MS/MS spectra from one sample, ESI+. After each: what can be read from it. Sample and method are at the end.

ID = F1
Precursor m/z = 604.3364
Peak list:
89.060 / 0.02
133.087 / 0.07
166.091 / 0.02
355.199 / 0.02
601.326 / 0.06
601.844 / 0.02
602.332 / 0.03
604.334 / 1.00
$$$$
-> Ion formula probably C27H50N5O8S+. A better scan would help confirm this. RT 4.6 min.

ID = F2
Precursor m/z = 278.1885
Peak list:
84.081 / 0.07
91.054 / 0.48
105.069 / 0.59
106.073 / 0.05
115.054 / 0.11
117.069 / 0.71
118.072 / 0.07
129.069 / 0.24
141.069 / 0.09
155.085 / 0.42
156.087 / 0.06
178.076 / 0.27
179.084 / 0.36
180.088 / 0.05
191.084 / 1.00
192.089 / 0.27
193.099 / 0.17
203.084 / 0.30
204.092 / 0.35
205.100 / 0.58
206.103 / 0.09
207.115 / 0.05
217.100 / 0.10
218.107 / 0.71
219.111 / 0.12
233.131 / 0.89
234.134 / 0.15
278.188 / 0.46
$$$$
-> Losses from the precursor: C2H7N to 233.131. By mass alone: 129.069 C10H9+, 117.069 C9H9+, 115.054 C9H7+, 105.069 C8H9+, 91.054 C7H7+, 84.081 C5H10N+. Possible markers: 91.054 (benzyl or tropylium). RT 5.0 min.

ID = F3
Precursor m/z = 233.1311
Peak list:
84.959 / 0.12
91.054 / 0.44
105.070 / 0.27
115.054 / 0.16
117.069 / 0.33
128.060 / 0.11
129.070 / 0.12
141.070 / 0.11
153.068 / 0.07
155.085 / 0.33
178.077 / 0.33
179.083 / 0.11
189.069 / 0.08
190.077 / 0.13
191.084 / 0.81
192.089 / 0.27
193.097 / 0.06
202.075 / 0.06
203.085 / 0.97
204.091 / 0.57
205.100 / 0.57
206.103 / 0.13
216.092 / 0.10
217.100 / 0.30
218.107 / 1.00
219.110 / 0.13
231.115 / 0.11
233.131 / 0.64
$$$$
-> Losses from the precursor: C2H4 to 205.100, C3H6 to 191.084, C6H6 to 155.085. By mass alone: 141.070 C11H9+, 129.070 C10H9+, 117.069 C9H9+, 115.054 C9H7+, 105.070 C8H9+, 91.054 C7H7+. Possible markers: 91.054 (benzyl or tropylium). RT 5.0 min.

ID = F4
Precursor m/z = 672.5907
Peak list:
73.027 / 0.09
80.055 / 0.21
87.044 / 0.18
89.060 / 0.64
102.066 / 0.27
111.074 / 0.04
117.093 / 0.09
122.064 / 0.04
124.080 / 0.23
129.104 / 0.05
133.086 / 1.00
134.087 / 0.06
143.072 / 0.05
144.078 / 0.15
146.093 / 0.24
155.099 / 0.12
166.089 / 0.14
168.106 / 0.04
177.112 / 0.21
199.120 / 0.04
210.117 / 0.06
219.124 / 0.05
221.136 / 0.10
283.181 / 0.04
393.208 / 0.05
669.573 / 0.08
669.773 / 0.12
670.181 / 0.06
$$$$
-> By mass alone: 133.086 C6H13O3+, 89.060 C4H9O2+, 87.044 C4H7O2+. Possible markers: 133.086 (polyethylene glycol unit), 89.060 (polyethylene glycol unit). RT 5.3 min.

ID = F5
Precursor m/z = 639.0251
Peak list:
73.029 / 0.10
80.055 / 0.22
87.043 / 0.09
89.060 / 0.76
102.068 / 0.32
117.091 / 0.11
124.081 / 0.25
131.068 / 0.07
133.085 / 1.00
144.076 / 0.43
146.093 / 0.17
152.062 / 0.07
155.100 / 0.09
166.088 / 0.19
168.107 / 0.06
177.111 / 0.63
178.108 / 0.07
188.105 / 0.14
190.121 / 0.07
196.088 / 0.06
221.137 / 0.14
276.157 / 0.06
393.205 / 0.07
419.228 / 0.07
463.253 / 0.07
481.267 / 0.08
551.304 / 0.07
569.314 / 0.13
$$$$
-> By mass alone: 144.076 C5H10N3O2+, 89.060 C4H9O2+, 73.029 C3H5O2+. Possible markers: 89.060 (polyethylene glycol unit). RT 5.4 min.

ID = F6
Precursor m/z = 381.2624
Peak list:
129.055 / 0.06 = C6H9O3+
171.063 / 0.47 = C6H12NaO4+
172.070 / 0.06
173.076 / 0.06
381.260 / 1.00 = C20H38NaO5+ (precursor)
$$$$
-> Ion formula probably C20H38NaO5+. RT 6.2 min.

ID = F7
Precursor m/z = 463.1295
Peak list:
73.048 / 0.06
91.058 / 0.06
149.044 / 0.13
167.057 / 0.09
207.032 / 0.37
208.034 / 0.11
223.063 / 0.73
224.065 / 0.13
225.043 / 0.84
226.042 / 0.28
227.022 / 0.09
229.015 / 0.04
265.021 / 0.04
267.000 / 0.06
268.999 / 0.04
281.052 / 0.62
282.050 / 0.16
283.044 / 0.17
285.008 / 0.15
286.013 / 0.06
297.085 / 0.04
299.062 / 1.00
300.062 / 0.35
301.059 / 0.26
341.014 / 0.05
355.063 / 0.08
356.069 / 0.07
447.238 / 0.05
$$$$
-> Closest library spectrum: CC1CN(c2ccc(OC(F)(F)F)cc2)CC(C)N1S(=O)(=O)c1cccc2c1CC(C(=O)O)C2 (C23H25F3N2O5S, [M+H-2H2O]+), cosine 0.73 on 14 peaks; too weak to name it. RT 8.1 min.

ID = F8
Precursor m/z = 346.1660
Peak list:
67.051 / 0.02
81.070 / 0.06 = C6H9+
95.087 / 0.11
109.099 / 0.09
123.117 / 0.10 = C9H15+
136.021 / 0.04
137.131 / 0.04
166.985 / 0.09
167.993 / 1.00
168.997 / 0.05
169.991 / 0.06
208.024 / 0.25 = C9H6NO5+
234.042 / 0.06
346.165 / 0.10 = C19H24NO5+ (precursor)
$$$$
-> Ion formula probably C19H24NO5+. The call may need more than this one scan. RT 9.4 min.

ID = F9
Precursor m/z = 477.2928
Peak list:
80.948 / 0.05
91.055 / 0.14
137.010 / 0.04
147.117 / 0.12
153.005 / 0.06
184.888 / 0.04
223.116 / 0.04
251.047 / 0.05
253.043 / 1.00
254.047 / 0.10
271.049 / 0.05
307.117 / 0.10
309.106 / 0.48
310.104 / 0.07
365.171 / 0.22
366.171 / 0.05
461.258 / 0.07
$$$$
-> By mass alone: 147.117 C11H15+, 91.055 C7H7+. RT 9.9 min.

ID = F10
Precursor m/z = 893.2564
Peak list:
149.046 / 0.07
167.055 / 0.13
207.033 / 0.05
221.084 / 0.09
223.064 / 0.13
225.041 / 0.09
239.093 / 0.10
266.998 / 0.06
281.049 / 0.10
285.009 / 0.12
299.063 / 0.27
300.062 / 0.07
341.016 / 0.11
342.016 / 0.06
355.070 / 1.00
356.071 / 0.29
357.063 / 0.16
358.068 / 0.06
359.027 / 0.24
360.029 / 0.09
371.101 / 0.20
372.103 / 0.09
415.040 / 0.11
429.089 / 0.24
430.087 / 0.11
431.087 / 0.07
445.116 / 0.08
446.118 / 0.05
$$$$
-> Reads as siloxane background ion. RT 10.6 min.

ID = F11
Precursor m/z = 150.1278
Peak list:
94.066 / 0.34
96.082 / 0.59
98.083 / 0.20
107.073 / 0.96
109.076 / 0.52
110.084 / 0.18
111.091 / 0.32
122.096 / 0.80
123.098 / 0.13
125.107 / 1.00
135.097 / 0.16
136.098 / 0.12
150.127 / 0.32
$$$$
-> Ion formula C10H16N+; adduct and structure open. Some main peaks are unassigned, so the spectrum may be mixed. RT 12.1 min.

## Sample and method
MS platform: maXis
Study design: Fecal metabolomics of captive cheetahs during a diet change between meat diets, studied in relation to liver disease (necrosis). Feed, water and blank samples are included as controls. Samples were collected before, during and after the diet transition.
Sample: material: standard mix; run type: standard; method: C18 positive ESI maXis
Title: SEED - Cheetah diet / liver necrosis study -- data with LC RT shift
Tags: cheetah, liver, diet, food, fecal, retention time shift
